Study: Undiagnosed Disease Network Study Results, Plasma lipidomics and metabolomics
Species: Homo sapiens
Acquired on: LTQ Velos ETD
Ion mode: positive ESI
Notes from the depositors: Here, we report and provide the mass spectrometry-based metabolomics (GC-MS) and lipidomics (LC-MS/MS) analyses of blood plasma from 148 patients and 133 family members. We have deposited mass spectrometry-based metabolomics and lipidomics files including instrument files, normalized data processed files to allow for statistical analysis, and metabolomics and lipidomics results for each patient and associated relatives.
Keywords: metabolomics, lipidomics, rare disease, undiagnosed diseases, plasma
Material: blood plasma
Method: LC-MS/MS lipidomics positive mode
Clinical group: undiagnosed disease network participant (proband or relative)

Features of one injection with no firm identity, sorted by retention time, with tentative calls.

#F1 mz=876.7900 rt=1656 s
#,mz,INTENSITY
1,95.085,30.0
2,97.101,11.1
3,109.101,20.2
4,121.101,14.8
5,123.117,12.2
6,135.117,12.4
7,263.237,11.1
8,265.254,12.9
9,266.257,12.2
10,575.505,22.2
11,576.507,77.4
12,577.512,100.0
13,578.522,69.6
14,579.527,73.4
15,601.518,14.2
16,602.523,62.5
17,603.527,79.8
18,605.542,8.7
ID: Ion formula probably C55H104NO6+. The selected precursor is its M+2 isotope peak.

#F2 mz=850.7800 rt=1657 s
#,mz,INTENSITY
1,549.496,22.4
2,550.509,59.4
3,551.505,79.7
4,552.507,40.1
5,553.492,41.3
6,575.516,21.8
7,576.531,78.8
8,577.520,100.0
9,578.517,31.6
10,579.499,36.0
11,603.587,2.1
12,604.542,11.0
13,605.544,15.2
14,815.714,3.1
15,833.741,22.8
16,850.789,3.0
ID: Ion formula probably C53H102NO6+. The selected precursor is its M+2 isotope peak.

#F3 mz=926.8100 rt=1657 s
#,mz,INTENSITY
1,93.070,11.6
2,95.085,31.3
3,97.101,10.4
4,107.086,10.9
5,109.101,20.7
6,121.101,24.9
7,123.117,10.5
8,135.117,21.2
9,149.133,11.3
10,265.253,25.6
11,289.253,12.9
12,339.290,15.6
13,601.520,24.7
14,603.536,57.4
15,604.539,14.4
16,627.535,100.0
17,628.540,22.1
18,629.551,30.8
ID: Ion formula probably C59H106NO6+.

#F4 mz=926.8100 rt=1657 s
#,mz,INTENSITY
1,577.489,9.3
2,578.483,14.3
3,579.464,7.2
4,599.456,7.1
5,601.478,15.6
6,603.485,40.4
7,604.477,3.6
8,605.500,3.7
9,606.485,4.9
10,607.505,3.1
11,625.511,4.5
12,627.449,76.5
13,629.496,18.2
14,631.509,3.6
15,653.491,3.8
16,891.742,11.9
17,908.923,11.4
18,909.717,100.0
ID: Ion formula probably C59H106NO6+. The selected precursor is its M+2 isotope peak.

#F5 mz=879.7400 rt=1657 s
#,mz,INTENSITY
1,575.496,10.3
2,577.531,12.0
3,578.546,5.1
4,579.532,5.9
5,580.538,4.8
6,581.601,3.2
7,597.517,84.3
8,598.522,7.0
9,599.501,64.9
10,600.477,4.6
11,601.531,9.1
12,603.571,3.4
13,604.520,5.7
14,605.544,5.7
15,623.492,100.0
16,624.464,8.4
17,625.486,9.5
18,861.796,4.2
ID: Ion formula C55H100NaO6+; adduct and structure open. A better scan would help confirm this.

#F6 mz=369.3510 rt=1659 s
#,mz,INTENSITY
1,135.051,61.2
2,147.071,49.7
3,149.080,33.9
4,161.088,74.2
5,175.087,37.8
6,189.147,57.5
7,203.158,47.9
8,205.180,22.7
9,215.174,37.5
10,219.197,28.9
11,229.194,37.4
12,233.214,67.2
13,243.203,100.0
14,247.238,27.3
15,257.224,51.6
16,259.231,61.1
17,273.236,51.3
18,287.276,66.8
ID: Ion formula C27H45+; adduct and structure open. A better scan would help confirm this. Some main peaks are unassigned, so the spectrum may be mixed.

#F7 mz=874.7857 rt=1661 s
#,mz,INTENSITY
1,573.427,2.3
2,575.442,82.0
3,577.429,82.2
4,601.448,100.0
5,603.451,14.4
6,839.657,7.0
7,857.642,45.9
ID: Ion formula probably C55H104NO6+. A better scan would help confirm this. Some main peaks are unassigned, so the spectrum may be mixed.

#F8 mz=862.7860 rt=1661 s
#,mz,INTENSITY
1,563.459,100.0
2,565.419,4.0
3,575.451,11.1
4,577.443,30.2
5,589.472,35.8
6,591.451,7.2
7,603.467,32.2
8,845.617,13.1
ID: Ion formula C54H104NO6+; adduct and structure open. A better scan would help confirm this. Some main peaks are unassigned, so the spectrum may be mixed.

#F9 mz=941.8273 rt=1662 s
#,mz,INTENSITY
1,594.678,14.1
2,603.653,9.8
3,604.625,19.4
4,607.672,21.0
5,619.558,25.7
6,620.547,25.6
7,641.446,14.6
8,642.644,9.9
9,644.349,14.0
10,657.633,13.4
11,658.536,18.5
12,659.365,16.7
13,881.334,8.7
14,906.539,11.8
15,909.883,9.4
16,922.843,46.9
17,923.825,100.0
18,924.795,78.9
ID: Ion formula probably C59H109N2O6+. This ion alone may not settle the call.

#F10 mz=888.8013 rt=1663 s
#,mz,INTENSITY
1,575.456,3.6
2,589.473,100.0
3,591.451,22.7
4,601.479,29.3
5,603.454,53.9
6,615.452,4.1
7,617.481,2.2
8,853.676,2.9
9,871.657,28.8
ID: Ion formula probably C56H106NO6+.

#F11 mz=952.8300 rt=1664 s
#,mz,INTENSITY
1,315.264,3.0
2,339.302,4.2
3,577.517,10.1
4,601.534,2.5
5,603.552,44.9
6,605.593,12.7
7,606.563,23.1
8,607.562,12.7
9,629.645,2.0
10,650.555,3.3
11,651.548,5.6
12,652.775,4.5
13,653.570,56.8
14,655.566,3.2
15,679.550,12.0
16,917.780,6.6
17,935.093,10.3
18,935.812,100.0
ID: Ion formula probably C61H110NO6+. A better scan would help confirm this.

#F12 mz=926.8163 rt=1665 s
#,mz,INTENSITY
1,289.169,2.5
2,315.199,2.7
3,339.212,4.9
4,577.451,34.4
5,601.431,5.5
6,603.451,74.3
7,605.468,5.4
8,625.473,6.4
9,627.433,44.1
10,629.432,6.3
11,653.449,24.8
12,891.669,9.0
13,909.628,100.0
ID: Ion formula probably C59H108NO6+. Some main peaks are unassigned, so the spectrum may be mixed.

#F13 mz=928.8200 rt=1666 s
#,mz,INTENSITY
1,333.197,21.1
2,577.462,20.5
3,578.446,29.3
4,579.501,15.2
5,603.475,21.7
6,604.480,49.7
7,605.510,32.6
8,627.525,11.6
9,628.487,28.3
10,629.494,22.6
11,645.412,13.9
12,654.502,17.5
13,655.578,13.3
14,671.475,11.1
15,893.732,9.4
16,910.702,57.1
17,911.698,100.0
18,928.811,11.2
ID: Ion formula probably C59H108NO6+. The selected precursor is its M+2 isotope peak.

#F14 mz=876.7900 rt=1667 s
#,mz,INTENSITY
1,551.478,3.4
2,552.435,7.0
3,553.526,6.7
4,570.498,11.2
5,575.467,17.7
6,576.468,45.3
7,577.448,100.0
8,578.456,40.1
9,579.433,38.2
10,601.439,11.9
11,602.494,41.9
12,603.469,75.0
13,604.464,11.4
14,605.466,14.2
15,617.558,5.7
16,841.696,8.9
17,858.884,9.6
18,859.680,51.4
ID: Ion formula probably C55H104NO6+. The selected precursor is its M+2 isotope peak.

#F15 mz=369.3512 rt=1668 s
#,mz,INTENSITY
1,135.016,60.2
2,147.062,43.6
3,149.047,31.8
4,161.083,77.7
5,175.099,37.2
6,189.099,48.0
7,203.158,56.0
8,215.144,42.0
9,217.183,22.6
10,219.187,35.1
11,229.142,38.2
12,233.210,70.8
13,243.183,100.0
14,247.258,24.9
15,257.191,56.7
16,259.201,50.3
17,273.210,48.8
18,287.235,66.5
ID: Ion formula C27H45+; adduct and structure open. A better scan would help confirm this. Some main peaks are unassigned, so the spectrum may be mixed.

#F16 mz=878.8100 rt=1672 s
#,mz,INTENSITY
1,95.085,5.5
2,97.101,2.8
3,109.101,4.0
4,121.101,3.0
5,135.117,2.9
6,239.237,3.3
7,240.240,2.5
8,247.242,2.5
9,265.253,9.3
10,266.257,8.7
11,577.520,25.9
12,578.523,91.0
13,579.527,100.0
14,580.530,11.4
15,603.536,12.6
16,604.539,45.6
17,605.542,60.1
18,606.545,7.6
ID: Ion formula probably C55H106NO6+. The selected precursor is its M+2 isotope peak.

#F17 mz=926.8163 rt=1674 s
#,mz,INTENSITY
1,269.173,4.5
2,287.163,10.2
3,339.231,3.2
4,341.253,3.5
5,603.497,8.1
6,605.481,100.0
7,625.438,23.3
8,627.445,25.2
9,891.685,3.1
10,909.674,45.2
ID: Ion formula probably C59H108NO6+.

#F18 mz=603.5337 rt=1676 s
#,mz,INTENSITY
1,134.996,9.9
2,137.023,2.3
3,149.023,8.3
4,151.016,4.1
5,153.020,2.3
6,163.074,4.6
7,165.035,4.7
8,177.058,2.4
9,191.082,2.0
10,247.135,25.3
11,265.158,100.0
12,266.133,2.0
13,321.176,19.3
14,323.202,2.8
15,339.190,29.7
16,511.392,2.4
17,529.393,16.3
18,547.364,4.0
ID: Ion formula C39H71O4+; adduct and structure open. A better scan would help confirm this.

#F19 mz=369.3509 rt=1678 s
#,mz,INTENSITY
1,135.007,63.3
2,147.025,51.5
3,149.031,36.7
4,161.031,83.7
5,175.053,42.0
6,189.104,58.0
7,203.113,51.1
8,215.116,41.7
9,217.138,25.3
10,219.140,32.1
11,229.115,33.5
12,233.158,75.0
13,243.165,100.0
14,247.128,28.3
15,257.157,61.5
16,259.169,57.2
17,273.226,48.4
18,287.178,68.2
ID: Ion formula C27H45+; adduct and structure open. A better scan would help confirm this. Some main peaks are unassigned, so the spectrum may be mixed.

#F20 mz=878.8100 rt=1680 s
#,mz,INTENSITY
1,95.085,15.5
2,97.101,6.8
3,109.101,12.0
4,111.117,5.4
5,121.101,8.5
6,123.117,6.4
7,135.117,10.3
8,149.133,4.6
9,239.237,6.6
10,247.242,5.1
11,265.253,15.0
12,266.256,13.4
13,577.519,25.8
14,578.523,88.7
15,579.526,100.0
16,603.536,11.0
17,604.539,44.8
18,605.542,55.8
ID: Ion formula probably C55H106NO6+. The selected precursor is its M+2 isotope peak.

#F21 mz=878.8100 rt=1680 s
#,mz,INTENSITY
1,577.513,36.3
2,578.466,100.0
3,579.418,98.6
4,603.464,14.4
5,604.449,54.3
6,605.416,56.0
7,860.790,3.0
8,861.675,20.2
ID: Ion formula probably C55H106NO6+. The selected precursor is its M+2 isotope peak.

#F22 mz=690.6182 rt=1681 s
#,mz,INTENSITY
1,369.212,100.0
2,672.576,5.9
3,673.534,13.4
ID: Ion formula probably C47H80NO2+. A better scan would help confirm this.

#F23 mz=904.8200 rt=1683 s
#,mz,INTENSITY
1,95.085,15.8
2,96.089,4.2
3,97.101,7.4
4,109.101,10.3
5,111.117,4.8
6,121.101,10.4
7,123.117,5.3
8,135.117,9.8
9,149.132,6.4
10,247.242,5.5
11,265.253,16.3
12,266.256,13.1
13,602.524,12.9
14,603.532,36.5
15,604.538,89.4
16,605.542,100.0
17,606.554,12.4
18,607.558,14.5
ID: Ion formula probably C57H108NO6+. The selected precursor is its M+2 isotope peak.

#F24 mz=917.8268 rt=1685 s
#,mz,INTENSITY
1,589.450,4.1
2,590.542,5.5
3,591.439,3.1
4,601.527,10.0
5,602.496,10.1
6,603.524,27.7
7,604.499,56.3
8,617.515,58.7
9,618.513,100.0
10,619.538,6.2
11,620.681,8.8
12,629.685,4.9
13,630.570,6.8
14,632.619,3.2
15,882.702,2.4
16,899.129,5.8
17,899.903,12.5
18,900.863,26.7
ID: Ion formula probably C57H109N2O6+. This ion alone may not settle the call.

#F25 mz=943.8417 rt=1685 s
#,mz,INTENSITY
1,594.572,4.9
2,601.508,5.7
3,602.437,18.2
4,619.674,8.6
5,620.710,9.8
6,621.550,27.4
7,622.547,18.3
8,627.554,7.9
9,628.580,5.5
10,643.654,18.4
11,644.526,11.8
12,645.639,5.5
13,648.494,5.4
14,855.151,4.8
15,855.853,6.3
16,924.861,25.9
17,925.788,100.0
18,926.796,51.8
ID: Ion formula C59H111N2O6+; adduct and structure open. This ion alone may not settle the call.
